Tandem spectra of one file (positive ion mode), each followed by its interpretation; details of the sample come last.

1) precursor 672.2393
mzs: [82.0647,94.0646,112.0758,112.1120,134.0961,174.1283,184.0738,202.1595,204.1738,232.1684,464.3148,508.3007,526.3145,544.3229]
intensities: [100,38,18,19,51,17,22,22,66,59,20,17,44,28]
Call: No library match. No confident formula. By mass alone: 134.0961 C9H12N+, 112.1120 C7H14N+, 94.0646 C6H8N+, 82.0647 C5H8N+. Elutes at 412 s.

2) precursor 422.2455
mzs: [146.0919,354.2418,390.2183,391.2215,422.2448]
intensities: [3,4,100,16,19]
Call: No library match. Candidate ion formulas, none certain: C23H37NO4P+, score 0.38. Mass differences fit CH4O to 390.2183. Elutes at 413 s.

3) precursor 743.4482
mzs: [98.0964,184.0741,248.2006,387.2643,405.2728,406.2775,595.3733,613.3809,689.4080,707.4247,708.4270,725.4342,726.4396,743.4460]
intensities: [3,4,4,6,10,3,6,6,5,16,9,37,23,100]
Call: Best ion formula, uncertain: C41H63N2O10+. Elutes at 414 s.
Fragment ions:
- 98.0964 = C6H12N+
- 184.0741 = C12H10NO+
- 248.2006 = C16H26NO+
- 405.2728 = C23H37N2O4+
- 595.3733 = C35H51N2O6+
- 613.3809 = C35H53N2O7+
- 707.4247 = C41H59N2O8+
- 725.4342 = C41H61N2O9+
- 743.4460 = C41H63N2O10+ (precursor)

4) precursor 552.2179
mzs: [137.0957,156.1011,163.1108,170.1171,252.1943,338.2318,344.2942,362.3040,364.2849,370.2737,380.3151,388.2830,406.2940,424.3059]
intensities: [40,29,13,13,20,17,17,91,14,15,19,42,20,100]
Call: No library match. No confident formula. By mass alone: 170.1171 C9H16NO2+, 163.1108 C11H15O+, 156.1011 C8H14NO2+, 137.0957 C9H13O+. Elutes at 415 s.

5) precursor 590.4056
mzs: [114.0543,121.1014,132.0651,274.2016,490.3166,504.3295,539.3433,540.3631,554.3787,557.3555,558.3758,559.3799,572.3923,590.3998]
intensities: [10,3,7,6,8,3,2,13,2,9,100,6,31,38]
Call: C34H56NO7+; most likely C34H55NO7 as [M+H]+. No structure assigned. Elutes at 418 s.
Fragment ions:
- 114.0543 = C5H8NO2+
- 132.0651 = C5H10NO3+
- 558.3758 = C33H52NO6+
- 572.3923 = C34H54NO6+
- 590.3998 = C34H56NO7+ (precursor)

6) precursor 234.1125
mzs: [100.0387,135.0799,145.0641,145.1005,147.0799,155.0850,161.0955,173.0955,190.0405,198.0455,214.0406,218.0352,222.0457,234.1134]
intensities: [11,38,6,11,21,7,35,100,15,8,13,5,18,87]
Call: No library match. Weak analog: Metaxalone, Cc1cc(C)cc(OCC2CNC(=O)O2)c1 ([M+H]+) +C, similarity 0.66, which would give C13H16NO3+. Candidate ion formulas, none certain: C13H16NO3+, score 0.85. The first would be C13H15NO3 as [M+H]+. Under C13H16NO3+: assigned ions: 173.0955 C12H13O+, 161.0955 C11H13O+, 155.0850 C12H11+, 147.0799 C10H11O+, 145.1005 C11H13+, 145.0641 C10H9O+, 135.0799 C9H11O+, 100.0387 C4H6NO2+. Elutes at 421 s.

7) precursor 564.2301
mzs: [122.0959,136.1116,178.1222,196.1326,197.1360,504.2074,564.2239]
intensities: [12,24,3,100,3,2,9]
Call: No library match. No confident formula. By mass alone: 136.1116 C9H14N+, 122.0959 C8H12N+. Elutes at 422 s.

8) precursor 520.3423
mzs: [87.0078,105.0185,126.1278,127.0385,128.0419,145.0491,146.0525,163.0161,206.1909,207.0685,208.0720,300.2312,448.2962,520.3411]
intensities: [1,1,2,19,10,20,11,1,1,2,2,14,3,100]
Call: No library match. No confident formula. By mass alone: 145.0491 C6H9O4+, 127.0385 C6H7O3+, 87.0078 C3H3O3+. Elutes at 426 s.

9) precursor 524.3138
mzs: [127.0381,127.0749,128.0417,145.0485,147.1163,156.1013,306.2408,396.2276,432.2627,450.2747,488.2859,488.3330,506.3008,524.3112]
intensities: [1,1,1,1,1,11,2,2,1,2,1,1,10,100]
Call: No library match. Candidate ion formulas, none certain: C28H47NO6P+, score 0.85. Under C28H47NO6P+: fragment formulas: 506.3008 C28H45NO5P+, 450.2747 C25H41NO4P+, 396.2276 C21H35NO4P+, 306.2408 C19H32NO2+, 156.1013 C8H14NO2+, 147.1163 C11H15+, 127.0749 C7H11O2+, 127.0381 C6H7O3+. Mass differences fit H2O to 506.3008. Elutes at 426 s.

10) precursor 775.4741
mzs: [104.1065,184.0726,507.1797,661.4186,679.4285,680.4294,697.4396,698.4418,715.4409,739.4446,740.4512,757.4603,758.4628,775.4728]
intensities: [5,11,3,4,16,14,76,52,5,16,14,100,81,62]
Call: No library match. No confident formula. Mass differences fit H2O to 757.4603. By mass alone: 104.1065 C5H14NO+. Elutes at 429 s.

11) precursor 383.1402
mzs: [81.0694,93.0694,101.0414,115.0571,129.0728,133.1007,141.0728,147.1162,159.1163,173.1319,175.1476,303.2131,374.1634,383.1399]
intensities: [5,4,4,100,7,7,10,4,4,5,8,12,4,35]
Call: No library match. No confident formula. By mass alone: 173.1319 C13H17+, 133.1007 C10H13+. Elutes at 435 s.

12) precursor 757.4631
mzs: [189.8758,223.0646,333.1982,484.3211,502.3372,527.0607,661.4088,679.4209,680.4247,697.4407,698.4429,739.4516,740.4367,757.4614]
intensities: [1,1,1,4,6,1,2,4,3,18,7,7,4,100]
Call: Best ion formula, uncertain: C42H65N2O10+. This scan alone may not settle the call. Elutes at 436 s.
Fragment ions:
- 502.3372 = C29H46N2O5+•
- 661.4088 = C41H57O7+
- 680.4247 = C41H60O8+•
- 697.4407 = C40H61N2O8+
- 739.4516 = C42H63N2O9+
- 757.4614 = C42H65N2O10+ (precursor)

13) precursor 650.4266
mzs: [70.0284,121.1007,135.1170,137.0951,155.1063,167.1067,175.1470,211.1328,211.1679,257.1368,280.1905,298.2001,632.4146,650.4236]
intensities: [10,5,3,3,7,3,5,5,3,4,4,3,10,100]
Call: Best ion formula, uncertain: C36H60NO9+. Elutes at 441 s.
Fragment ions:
- 70.0284 = C3H4NO+
- 121.1007 = C9H13+
- 135.1170 = C10H15+
- 137.0951 = C9H13O+
- 155.1063 = C9H15O2+
- 167.1067 = C10H15O2+
- 175.1470 = C13H19+
- 211.1328 = C12H19O3+
- 211.1679 = C13H23O2+
- 257.1368 = C13H21O5+
- 280.1905 = C16H26NO3+
- 298.2001 = C16H28NO4+
- 632.4146 = C36H58NO8+
- 650.4236 = C36H60NO9+ (precursor)

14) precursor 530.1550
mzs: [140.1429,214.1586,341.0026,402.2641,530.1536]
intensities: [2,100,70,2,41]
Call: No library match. Candidate ion formulas, none certain: C28H24N3O8+, score 0.12. Elutes at 443 s.

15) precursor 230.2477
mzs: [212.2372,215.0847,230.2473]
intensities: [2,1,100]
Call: C14H32NO+; most likely C14H31NO as [M+H]+. No structure assigned. This scan alone may not settle the call. Elutes at 445 s.
Chance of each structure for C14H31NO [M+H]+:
- 14-aminotetradecan-1-ol, NCCCCCCCCCCCCCCO 12%
- 12-(dimethylamino)dodecan-6-ol, CCCCCC(O)CCCCCCN(C)C 6%
- none of these 82%
Fragment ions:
- 212.2372 = C14H30N+
- 230.2473 = C14H32NO+ (precursor)

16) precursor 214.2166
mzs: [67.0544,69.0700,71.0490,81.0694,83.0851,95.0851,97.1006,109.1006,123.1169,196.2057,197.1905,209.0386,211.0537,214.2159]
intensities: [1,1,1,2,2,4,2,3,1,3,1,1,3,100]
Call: C13H28NO+; most likely C13H27NO as [M+H]+. No structure assigned. Elutes at 445 s.
Fragment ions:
- 67.0544 = C5H7+
- 69.0700 = C5H9+
- 71.0490 = C4H7O+
- 81.0694 = C6H9+
- 83.0851 = C6H11+
- 95.0851 = C7H11+
- 97.1006 = C7H13+
- 109.1006 = C8H13+
- 196.2057 = C13H26N+
- 214.2159 = C13H28NO+ (precursor)

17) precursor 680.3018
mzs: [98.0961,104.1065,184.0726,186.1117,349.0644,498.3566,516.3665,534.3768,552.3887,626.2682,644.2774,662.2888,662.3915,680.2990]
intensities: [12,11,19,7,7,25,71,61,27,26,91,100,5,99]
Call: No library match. No confident formula. Mass differences fit H2O to 662.2888, 2 H2O to 644.2774, 3 H2O to 626.2682. By mass alone: 104.1065 C5H14NO+, 98.0961 C6H12N+. Elutes at 448 s.

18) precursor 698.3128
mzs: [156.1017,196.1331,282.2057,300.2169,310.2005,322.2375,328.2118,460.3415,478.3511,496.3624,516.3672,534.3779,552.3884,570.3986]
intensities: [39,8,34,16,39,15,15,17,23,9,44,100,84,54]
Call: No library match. No confident formula. By mass alone: 156.1017 C8H14NO2+. Elutes at 460 s.

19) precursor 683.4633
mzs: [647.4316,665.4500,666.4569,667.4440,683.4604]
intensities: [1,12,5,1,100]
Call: Best ion formula, uncertain: C40H63N2O7+. Elutes at 468 s.
Fragment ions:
- 665.4500 = C40H61N2O6+
- 666.4569 = C40H62N2O6+•
- 683.4604 = C40H63N2O7+ (precursor)

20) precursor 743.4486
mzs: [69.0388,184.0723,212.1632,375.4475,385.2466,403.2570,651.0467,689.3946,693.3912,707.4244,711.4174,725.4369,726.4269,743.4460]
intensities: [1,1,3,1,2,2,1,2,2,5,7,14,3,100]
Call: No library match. No confident formula. Mass differences fit H2O to 725.4369, 2 H2O to 707.4244. Elutes at 481 s.

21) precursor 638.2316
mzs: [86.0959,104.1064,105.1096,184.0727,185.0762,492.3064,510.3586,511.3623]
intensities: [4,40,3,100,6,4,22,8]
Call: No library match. Candidate ion formulas, none certain: C30H37N3NaO11+, score 0.37. By mass alone: 104.1064 C5H14NO+. Elutes at 488 s.

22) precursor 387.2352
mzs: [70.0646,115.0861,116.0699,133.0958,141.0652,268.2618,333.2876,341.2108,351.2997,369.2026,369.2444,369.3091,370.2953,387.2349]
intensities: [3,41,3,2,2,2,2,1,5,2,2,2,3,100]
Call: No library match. No confident formula. By mass alone: 116.0699 C5H10NO2+, 115.0861 C5H11N2O+, 70.0646 C4H8N+. Elutes at 488 s.

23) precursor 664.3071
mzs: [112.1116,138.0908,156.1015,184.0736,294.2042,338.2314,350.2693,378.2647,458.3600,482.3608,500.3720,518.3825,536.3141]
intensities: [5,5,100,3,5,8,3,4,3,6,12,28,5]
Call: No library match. No confident formula. By mass alone: 156.1015 C8H14NO2+, 112.1116 C7H14N+. Elutes at 492 s.

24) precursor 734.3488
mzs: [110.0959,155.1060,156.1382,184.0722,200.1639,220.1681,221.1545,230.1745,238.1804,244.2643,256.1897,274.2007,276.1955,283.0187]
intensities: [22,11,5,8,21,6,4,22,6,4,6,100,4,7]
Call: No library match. No confident formula. By mass alone: 155.1060 C9H15O2+, 110.0959 C7H12N+. Elutes at 495 s.

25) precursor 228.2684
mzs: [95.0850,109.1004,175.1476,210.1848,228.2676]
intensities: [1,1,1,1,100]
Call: Best ion formula, uncertain: C15H34N+. This spectrum alone may not be enough to confirm it. Elutes at 502 s.

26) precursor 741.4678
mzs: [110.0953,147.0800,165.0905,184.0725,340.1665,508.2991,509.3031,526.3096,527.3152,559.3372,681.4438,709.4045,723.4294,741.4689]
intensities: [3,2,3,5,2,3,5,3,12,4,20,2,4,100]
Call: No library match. No confident formula. Mass differences fit C2H4O2 to 681.4438. By mass alone: 165.0905 C10H13O2+. Elutes at 505 s.

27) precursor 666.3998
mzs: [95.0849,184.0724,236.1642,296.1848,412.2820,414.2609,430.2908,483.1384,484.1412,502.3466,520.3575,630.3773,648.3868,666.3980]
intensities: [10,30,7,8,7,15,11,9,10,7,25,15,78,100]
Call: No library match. No confident formula. Mass differences fit H2O to 648.3868, 2 H2O to 630.3773. By mass alone: 95.0849 C7H11+. Elutes at 506 s.

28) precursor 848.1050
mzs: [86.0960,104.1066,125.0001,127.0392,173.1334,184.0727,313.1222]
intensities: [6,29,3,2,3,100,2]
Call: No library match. No confident formula. By mass alone: 104.1066 C5H14NO+, 86.0960 C5H12N+. Elutes at 507 s.

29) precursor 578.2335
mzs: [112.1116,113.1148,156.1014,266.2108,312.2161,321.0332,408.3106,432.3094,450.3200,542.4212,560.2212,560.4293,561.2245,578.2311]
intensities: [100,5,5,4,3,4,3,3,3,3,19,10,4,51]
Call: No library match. Candidate ion formulas, none certain: C27H36N3O11+, score 0.29. Mass differences fit H2O to 560.2212. By mass alone: 156.1014 C8H14NO2+, 112.1116 C7H14N+. Elutes at 512 s.

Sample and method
Source given for the study: environmental samples
Acquired on: LTQ Orbitrap Elite
Study design: Coastal water and aerosol were sampled near a polluted river mouth and a reference pier to test whether coastal water pollution transfers to the air in sea spray aerosol. Non-targeted LC-MS/MS profiled dissolved organic matter in water and aerosol extracts from several sites.
Material: seawater or river water
Setting: surf zone
Method: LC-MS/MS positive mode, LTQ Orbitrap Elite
Extract: PPL solid-phase extraction
Latitude and longitude as deposited: 32.87 N, 117.26 W
Title: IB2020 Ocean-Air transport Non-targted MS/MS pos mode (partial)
